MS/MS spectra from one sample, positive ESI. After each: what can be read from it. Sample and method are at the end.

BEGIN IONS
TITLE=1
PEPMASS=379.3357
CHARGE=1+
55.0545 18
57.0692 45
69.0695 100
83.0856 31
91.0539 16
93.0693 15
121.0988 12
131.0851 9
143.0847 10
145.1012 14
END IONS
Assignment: The ion is C28H43+. Likely class: Steroids and steroid derivatives. A better scan would help confirm this. Confidence 0.98. RT = 906 s.
Structure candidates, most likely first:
- Ergosterol, CC(C)C(C)C=CC(C)C1CCC2C3=CC=C4CC(O)CCC4(C)C3CCC21C as [M+H-H2O]+ (0.23)
- CC(C)C(C)C=CC(C)C1CCC2C3C(O)C=C4CC(O)CCC4(C)C3CCC12C as [M+H-2H2O]+ (0.07)
- CC1=C(C=CC2=CCCC3(C)C2CCC3C(C)C=CC(C)C(C)C)CC(O)CC1 as [M+H-H2O]+ (0.04)
- ergosta-7,22-diene-3beta,6beta-diol, CC(C)C(C)C=CC(C)C1CCC2C3=CC(O)C4CC(O)CCC4(C)C3CCC21C as [M+H-2H2O]+ (0.03)
- something else (0.63)
Peak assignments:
- m/z 145.1012 C11H13+
- m/z 143.0847 C11H11+
- m/z 131.0851 C10H11+
- m/z 93.0693 C7H9+
- m/z 91.0539 C7H7+
- m/z 83.0856 C6H11+
- m/z 69.0695 C5H9+
- m/z 57.0692 C4H9+
- m/z 55.0545 C4H7+

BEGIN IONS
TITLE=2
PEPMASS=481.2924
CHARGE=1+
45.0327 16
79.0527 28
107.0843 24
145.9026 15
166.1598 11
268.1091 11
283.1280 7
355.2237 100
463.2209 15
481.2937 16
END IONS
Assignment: C28H42NaO5+; most likely C28H42O5 as [M+Na]+. No structure assigned. A better scan would help confirm this. Confidence 0.72. RT = 903 s.
Structure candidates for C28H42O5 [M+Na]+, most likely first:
- Chaxine B, CC(C)C(C)C=CC(C)C1CCC2C(=CC(=O)OC3(C)CCC(O)CC3=O)C(=O)CCC21C (0.29)
- something else (0.71)
Peak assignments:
- m/z 481.2937 C28H42NaO5+ precursor
- m/z 283.1280 C16H20NaO3+ (loss of C12H22O2)
- m/z 107.0843 C8H11+
- m/z 45.0327 C2H5O+

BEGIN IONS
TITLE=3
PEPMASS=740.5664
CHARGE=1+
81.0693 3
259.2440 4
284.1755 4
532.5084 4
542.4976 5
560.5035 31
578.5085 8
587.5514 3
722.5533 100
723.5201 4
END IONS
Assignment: A weak lead: HexCer 36:3;O3, C42H77NO9, [M+H]+. A better scan would help confirm this. Confidence 0.64. RT = 883 s.
Peak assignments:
- m/z 722.5533 C42H76NO8+ (loss of H2O)
- m/z 560.5035 C36H66NO3+ (loss of C6H12O6)
- m/z 532.5084 C35H66NO2+

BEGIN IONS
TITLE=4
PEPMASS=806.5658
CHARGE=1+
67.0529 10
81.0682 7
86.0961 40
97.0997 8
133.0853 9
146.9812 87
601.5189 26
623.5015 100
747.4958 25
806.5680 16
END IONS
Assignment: Tentative composition C44H82NNaO8P+. Likely class: Glycerophospholipids. Confidence 0.63. RT = 917 s.
Peak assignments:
- m/z 806.5680 C44H82NNaO8P+ precursor
- m/z 747.4958 C41H73NaO8P+ (loss of C3H9N)
- m/z 146.9812 C2H5NaO4P+
- m/z 86.0961 C5H12N+

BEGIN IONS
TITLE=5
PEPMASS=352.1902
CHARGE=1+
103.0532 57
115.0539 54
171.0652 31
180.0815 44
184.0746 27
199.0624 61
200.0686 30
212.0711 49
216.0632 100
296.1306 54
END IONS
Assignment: Tentative composition C22H26NO3+. Confidence 0.59. RT = 883 s.
Peak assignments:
- m/z 212.0711 C13H10NO2+ (loss of C9H16O)
- m/z 199.0624 C12H9NO2+•
- m/z 184.0746 C12H10NO+ (loss of C10H16O2)
- m/z 180.0815 C13H10N+ (loss of C9H16O3)
- m/z 115.0539 C9H7+
- m/z 103.0532 C8H7+

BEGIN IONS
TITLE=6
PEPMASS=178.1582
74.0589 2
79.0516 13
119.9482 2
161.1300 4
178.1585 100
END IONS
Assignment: Tentative composition C12H20N+. A better scan would help confirm this. RT = 879 s

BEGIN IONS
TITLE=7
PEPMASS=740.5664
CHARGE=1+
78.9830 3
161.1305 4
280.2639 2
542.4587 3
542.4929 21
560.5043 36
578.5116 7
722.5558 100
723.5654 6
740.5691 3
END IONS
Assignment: C42H78NO9+; most likely C42H77NO9 as [M+H]+. No structure assigned. Confidence 0.98. RT = 886 s.
Peak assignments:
- m/z 740.5691 C42H78NO9+ precursor
- m/z 722.5558 C42H76NO8+ (loss of H2O)
- m/z 578.5116 C36H68NO4+ (loss of C6H10O5)
- m/z 560.5043 C36H66NO3+ (loss of C6H12O6)
- m/z 542.4929 C36H64NO2+ (loss of C6H14O7)

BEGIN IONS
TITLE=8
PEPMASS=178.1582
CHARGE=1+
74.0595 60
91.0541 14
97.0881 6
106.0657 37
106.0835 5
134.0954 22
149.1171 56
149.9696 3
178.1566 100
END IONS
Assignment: Fragments with one fitting formula: 149.1171 C7H17O3+, 134.0954 C9H12N+, 106.0657 C7H8N+, 91.0541 C7H7+. Possible markers: 91.0541 (benzyl or tropylium). No confident formula. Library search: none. RT = 886 s

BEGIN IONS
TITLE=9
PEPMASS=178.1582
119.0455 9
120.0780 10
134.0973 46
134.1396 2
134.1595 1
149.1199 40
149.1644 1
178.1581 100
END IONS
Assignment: Tentative composition C12H20N+. A better scan would help confirm this. RT = 880 s

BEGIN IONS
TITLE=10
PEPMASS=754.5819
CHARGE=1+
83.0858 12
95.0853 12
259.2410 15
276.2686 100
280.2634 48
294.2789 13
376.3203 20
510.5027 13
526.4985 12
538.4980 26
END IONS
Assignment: C43H80NO9+; most likely C43H79NO9 as [M+H]+. No structure assigned. Confidence 0.90. RT = 896 s.
Peak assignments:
- m/z 526.4985 C36H64NO+
- m/z 510.5027 C36H64N+
- m/z 376.3203 C24H42NO2+
- m/z 294.2789 C19H36NO+
- m/z 280.2634 C18H34NO+
- m/z 276.2686 C19H34N+
- m/z 259.2410 C19H31+
- m/z 95.0853 C7H11+
- m/z 83.0858 C6H11+

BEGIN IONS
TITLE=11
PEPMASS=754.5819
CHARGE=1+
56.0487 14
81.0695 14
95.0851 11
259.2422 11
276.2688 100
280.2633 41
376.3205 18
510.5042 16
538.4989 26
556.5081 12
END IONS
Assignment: C43H80NO9+; most likely C43H79NO9 as [M+H]+. No structure assigned. Confidence 0.90. RT = 894 s.
Peak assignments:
- m/z 556.5081 C37H66NO2+ (loss of C6H14O7)
- m/z 510.5042 C36H64N+
- m/z 376.3205 C24H42NO2+
- m/z 280.2633 C18H34NO+
- m/z 276.2688 C19H34N+
- m/z 259.2422 C19H31+
- m/z 95.0851 C7H11+
- m/z 81.0695 C6H9+
- m/z 56.0487 C3H6N+

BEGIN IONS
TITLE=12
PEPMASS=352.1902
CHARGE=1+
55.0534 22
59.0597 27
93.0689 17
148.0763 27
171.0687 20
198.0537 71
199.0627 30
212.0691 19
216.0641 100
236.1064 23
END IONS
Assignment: Tentative composition C22H26NO3+. Confidence 0.57. RT = 879 s.
Peak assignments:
- m/z 236.1064 C16H14NO+ (loss of C6H12O2)
- m/z 216.0641 C12H10NO3+ (loss of C10H16)
- m/z 212.0691 C13H10NO2+ (loss of C9H16O)
- m/z 199.0627 C12H9NO2+•
- m/z 198.0537 C12H8NO2+ (loss of C10H18O)
- m/z 148.0763 C9H10NO+
- m/z 93.0689 C7H9+
- m/z 55.0534 C4H7+

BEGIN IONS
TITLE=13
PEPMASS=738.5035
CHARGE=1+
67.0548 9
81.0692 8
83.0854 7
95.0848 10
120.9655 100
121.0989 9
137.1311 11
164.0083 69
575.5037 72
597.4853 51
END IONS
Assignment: The ion is C39H74NNaO8P+. Likely class: Glycerophospholipids. Confidence 0.97. RT = 910 s.
Peak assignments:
- m/z 575.5037 C37H67O4+ (loss of C2H7NNaO4P)
- m/z 164.0083 C2H8NNaO4P+
- m/z 95.0848 C7H11+
- m/z 83.0854 C6H11+
- m/z 81.0692 C6H9+
- m/z 67.0548 C5H7+

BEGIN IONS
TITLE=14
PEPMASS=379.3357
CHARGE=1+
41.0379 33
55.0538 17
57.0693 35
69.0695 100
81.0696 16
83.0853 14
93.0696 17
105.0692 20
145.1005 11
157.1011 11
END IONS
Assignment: The ion is C28H43+. Likely class: Steroids and steroid derivatives. A better scan would help confirm this. Confidence 0.98. RT = 901 s.
Structure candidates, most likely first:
- Ergosterol, CC(C)C(C)C=CC(C)C1CCC2C3=CC=C4CC(O)CCC4(C)C3CCC21C as [M+H-H2O]+ (0.23)
- CC(C)C(C)C=CC(C)C1CCC2C3C(O)C=C4CC(O)CCC4(C)C3CCC12C as [M+H-2H2O]+ (0.07)
- CC1=C(C=CC2=CCCC3(C)C2CCC3C(C)C=CC(C)C(C)C)CC(O)CC1 as [M+H-H2O]+ (0.04)
- ergosta-7,22-diene-3beta,6beta-diol, CC(C)C(C)C=CC(C)C1CCC2C3=CC(O)C4CC(O)CCC4(C)C3CCC21C as [M+H-2H2O]+ (0.03)
- something else (0.63)
Peak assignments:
- m/z 157.1011 C12H13+
- m/z 145.1005 C11H13+
- m/z 105.0692 C8H9+
- m/z 93.0696 C7H9+
- m/z 83.0853 C6H11+
- m/z 81.0696 C6H9+
- m/z 69.0695 C5H9+
- m/z 57.0693 C4H9+
- m/z 55.0538 C4H7+
- m/z 41.0379 C3H5+

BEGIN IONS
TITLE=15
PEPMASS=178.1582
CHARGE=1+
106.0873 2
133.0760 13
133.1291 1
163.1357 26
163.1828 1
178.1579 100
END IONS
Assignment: C12H20N+; most likely C12H19N as [M+H]+. No structure assigned. Confidence 0.71. RT = 886 s.
Structure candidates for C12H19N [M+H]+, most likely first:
- 4-tert-butyl-N,N-dimethylaniline, CN(C)c1ccc(C(C)(C)C)cc1 (0.28)
- something else (0.72)
Peak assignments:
- m/z 178.1579 C12H20N+ precursor
- m/z 163.1357 C11H17N+•

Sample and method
Source: Aspergillus section Flavi
Acquired on: Agilent Quadrupole Time-of-Flight LC/MS
Material: agar culture plugs
Time: 7 days
Medium: Czapek yeast agar (CYA)
Extract: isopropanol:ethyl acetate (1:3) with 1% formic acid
Project: Chemodiversity in Aspergillus section Flavi
